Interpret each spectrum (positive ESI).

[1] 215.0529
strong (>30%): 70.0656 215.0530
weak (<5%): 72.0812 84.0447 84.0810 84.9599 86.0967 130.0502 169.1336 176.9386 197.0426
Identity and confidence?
Ranked ion formulas (unconfirmed): C5H15N2O3S2+, score 0.39. RT 105 s.

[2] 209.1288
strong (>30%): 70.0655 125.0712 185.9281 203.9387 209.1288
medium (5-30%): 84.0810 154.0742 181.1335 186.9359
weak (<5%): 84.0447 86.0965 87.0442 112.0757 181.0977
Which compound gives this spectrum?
Tentative composition C11H17N2O2+. RT 106 s.

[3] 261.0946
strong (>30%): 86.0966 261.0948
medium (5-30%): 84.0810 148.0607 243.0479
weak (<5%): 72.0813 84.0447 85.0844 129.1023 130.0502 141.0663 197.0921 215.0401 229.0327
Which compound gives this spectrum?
Fragments with one fitting formula: 86.0966 C5H12N+, 84.0810 C5H10N+, 84.0447 C4H6NO+. RT 106 s.

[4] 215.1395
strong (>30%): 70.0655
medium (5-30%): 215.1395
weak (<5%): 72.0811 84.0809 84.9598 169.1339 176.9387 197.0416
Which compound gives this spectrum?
[M+H]+ of C10H18N2O3; probably H-Pro-Val-OH, CC(C)C(NC(=O)C1CCCN1)C(=O)O or a near isomer. Likely class: Carboxylic acids and derivatives. (p = 0.77). RT 108 s.
Chance of each structure for C10H18N2O3 [M+H]+: 77% H-Pro-Val-OH, CC(C)C(NC(=O)C1CCCN1)C(=O)O | 23% other
Peak assignments: m/z 70.0655 C4H8N+ | m/z 215.1395 C10H19N2O3+ precursor

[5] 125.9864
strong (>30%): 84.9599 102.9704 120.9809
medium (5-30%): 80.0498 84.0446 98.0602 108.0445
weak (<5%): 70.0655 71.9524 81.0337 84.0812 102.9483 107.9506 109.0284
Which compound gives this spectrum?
Likely calcium adduct ion: CaC3H4NO2+. (p = 0.65). RT 109 s.

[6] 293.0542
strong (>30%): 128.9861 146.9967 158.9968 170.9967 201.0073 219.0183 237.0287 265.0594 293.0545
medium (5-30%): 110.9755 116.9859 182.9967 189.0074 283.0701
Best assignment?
Likely calcium adduct ion: CaC9H17O8+. (p = 0.96). RT 111 s.

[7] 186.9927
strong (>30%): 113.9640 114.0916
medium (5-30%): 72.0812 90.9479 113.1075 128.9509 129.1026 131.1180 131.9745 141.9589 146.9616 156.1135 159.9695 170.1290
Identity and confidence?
Likely iron adduct ion: FeC5H9NO3+. (p = 0.90). RT 111 s.

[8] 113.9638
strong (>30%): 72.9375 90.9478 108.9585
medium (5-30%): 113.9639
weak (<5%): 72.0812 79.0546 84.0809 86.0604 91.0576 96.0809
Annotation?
Likely iron adduct ion: FeC2H4NO+. (p = 0.97). RT 112 s.

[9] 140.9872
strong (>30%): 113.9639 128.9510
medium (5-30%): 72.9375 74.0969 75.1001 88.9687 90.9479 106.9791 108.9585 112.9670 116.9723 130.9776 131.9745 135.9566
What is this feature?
Reads as inorganic or metal-containing ion. (p = 0.80). RT 112 s.

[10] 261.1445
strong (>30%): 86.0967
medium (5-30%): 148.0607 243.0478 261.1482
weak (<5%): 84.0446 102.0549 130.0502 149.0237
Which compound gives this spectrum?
[M+H]+ of C11H20N2O5; a weak lead is Leu-Glu, CC(C)CC(N)C(=O)NC(CCC(=O)O)C(=O)O or something close to it. (p = 0.58). RT 113 s.
Chance of each structure for C11H20N2O5 [M+H]+: 58% Leu-Glu, CC(C)CC(N)C(=O)NC(CCC(=O)O)C(=O)O | 42% other
Peak assignments: m/z 86.0967 C5H12N+ | m/z 148.0607 C5H10NO4+

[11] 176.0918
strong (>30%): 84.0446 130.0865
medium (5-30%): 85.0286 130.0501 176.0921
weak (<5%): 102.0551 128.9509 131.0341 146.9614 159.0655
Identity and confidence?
Likely Poly(gamma-ethyl L-glutamate), CCOC(=O)CCC(N)C(=O)O (C7H13NO4, [M+H]+). Likely class: Carboxylic acids and derivatives. (p = 0.77). RT 117 s.
Chance of each structure for C7H13NO4 [M+H]+: 77% Poly(gamma-ethyl L-glutamate), CCOC(=O)CCC(N)C(=O)O | 23% other
Peak assignments: m/z 84.0446 C4H6NO+ (C3H8O3 lost) | m/z 85.0286 C4H5O2+ (C3H9NO2 lost) | m/z 130.0501 C5H8NO3+ (C2H6O lost) | m/z 130.0865 C6H12NO2+ (CH2O2 lost) | m/z 131.0341 C5H7O4+ (C2H7N lost) | m/z 176.0921 C7H14NO4+ precursor

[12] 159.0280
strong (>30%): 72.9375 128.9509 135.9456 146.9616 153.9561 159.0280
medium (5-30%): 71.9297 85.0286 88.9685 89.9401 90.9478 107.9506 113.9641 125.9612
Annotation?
Reads as inorganic or metal-containing ion. (p = 0.80). RT 118 s.

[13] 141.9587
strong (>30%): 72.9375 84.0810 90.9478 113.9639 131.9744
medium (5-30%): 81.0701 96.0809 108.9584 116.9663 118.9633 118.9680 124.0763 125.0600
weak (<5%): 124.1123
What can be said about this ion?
Reads as inorganic or metal-containing ion. (p = 0.80). RT 121 s.

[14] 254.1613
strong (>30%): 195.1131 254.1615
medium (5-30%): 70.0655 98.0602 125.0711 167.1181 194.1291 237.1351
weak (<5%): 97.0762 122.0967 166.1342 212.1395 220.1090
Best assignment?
[M+H]+ of C11H19N5O2; a weak lead is Verpacamide A, NC(N)=NCCCC1NC(=O)C2CCCN2C1=O or something close to it. Likely class: Carboxylic acids and derivatives. (p = 0.60). RT 127 s.
Chance of each structure for C11H19N5O2 [M+H]+: 60% Verpacamide A, NC(N)=NCCCC1NC(=O)C2CCCN2C1=O | 40% other
Peak assignments: m/z 70.0655 C4H8N+ | m/z 98.0602 C5H8NO+ | m/z 125.0711 C6H9N2O+ | m/z 167.1181 C9H15N2O+ (C2H5N3O lost) | m/z 194.1291 C10H16N3O+ (CH4N2O lost) | m/z 195.1131 C10H15N2O2+ (CH5N3 lost) | m/z 237.1351 C11H17N4O2+ (NH3 lost) | m/z 254.1615 C11H20N5O2+ precursor

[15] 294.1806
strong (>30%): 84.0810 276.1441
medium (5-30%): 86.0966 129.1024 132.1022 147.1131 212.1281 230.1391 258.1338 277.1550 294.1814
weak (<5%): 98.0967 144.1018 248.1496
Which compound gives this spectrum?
[M+H]+ of C15H23N3O3; a weak lead is Lysylphenylalanine, NCCCCC(N)C(=O)NC(Cc1ccccc1)C(=O)O or something close to it. Likely class: Carboxylic acids and derivatives. (p = 0.53). RT 129 s.
Chance of each structure for C15H23N3O3 [M+H]+: 53% Lysylphenylalanine, NCCCCC(N)C(=O)NC(Cc1ccccc1)C(=O)O | 6% phenylalanyllysine, NCCCCC(NC(=O)C(N)Cc1ccccc1)C(=O)O | 41% other
Peak assignments: m/z 84.0810 C5H10N+ | m/z 86.0966 C5H12N+ | m/z 129.1024 C6H13N2O+ | m/z 132.1022 C6H14NO2+ | m/z 144.1018 C7H14NO2+ | m/z 147.1131 C6H15N2O2+ | m/z 212.1281 C11H18NO3+ (C4H6N2 lost) | m/z 277.1550 C15H21N2O3+ (NH3 lost) | m/z 294.1814 C15H24N3O3+ precursor

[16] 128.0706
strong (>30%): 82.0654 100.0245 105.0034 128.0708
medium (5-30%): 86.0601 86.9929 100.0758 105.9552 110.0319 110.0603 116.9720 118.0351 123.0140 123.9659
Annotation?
Composition C6H10NO2+; not identified further. RT 131 s.

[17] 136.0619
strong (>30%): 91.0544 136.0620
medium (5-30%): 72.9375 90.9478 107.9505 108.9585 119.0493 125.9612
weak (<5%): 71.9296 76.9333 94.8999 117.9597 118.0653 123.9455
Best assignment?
Tentative composition C5H6N5+. RT 133 s.

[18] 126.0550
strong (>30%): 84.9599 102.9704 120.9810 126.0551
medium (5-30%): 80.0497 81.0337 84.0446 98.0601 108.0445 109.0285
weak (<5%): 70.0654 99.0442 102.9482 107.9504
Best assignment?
C6H8NO2+; most likely C6H7NO2 as [M+H]+. No structure assigned. Much of the strong signal is not assigned to this ion. RT 134 s.

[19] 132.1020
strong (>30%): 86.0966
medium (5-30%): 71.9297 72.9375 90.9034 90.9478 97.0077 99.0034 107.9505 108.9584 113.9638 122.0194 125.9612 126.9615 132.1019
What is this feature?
C6H14NO2+; most likely C6H13NO2 as [M+H]+. No structure assigned. Much of the strong signal is not assigned to this ion. RT 135 s.

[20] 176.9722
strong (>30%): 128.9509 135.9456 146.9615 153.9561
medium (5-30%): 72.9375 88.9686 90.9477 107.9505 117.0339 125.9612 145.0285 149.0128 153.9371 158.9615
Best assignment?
Reads as inorganic or metal-containing ion. (p = 0.80). RT 135 s.

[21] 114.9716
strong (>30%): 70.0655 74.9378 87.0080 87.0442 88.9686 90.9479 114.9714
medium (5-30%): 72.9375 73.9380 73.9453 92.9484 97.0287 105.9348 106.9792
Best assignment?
Reads as inorganic or metal-containing ion. (p = 0.80). RT 135 s.

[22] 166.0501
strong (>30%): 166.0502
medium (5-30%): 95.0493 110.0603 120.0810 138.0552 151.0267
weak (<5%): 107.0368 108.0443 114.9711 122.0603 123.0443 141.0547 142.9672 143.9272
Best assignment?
C8H8NO3+; most likely C8H7NO3 as [M+H]+. No structure assigned. (p = 0.88). RT 137 s.
Chance of each structure for C8H7NO3 [M+H]+: 46% Coixol, COc1ccc2nc(O)oc2c1 | 11% 5-methoxy-3H-1,3-benzoxazol-2-one, COc1ccc2oc(=O)[nH]c2c1 | 43% other
Peak assignments: m/z 95.0493 C6H7O+ (C2HNO2 lost) | m/z 108.0443 C6H6NO+ (C2H2O2 lost) | m/z 110.0603 C6H8NO+ (C2O2 lost) | m/z 122.0603 C7H8NO+ (CO2 lost) | m/z 123.0443 C7H7O2+ (HNCO lost) | m/z 138.0552 C7H8NO2+ (CO lost) | m/z 151.0267 C7H5NO3+• | m/z 166.0502 C8H8NO3+ precursor

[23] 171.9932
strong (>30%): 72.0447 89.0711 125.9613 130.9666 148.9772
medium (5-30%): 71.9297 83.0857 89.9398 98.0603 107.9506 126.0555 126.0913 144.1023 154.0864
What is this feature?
Likely iron adduct ion: FeC4H8N2O2+. (p = 0.90). RT 138 s.

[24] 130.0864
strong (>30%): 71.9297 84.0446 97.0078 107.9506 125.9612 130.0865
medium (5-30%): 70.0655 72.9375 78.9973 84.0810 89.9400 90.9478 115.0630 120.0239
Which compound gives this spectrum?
C6H12NO2+; most likely C6H11NO2 as [M+H]+. No structure assigned. Much of the strong signal is not assigned to this ion. RT 139 s.

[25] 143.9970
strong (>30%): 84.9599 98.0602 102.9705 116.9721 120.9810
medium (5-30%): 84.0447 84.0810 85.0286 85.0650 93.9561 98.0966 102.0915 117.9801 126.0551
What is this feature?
Likely calcium adduct ion: CaC4H5N2Na+. This scan alone may not settle the call. (p = 0.78). RT 140 s.

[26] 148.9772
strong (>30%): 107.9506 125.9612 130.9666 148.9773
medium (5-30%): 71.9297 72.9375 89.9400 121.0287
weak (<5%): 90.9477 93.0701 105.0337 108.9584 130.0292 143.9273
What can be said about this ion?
Likely iron adduct ion: FeC2H7NO3+. (p = 0.97). RT 143 s.

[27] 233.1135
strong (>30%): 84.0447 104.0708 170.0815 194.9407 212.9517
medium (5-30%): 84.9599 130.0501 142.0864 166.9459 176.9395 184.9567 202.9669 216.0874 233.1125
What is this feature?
[M+H]+ of C9H16N2O5; best candidate, uncertain: gamma-Glutamyl-2-aminobutyric acid, CCC(NC(=O)CCC(N)C(=O)O)C(=O)O. Likely class: Carboxylic acids and derivatives. (p = 0.52). RT 144 s.
Chance of each structure for C9H16N2O5 [M+H]+: 52% gamma-Glutamyl-2-aminobutyric acid, CCC(NC(=O)CCC(N)C(=O)O)C(=O)O | 3% CC(CNC(=O)CCC(N)C(=O)O)C(=O)O | 45% other
Peak assignments: m/z 84.0447 C4H6NO+ | m/z 104.0708 C4H10NO2+ | m/z 130.0501 C5H8NO3+ | m/z 142.0864 C7H12NO2+ (C2H5NO3 lost) | m/z 170.0815 C8H12NO3+ (CH5NO2 lost) | m/z 216.0874 C9H14NO5+ (NH3 lost) | m/z 233.1125 C9H17N2O5+ precursor

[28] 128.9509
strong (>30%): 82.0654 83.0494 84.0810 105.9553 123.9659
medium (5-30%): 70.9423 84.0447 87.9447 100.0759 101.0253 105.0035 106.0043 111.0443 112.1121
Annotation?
No confident match or formula. RT 145 s.

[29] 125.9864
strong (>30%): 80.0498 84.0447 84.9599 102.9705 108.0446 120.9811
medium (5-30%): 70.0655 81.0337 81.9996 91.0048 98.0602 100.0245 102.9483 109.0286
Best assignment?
Likely calcium adduct ion: CaC3H4NO2+. (p = 0.65). RT 148 s.

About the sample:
Instrument: Q Exactive
Study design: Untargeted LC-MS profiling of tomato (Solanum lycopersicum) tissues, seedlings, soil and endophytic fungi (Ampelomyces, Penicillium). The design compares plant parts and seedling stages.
Run type: pooled QC
Method: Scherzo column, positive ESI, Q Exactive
Project: Tomato Endophyte Positive Mode
Keywords: Tomato, Endophyte
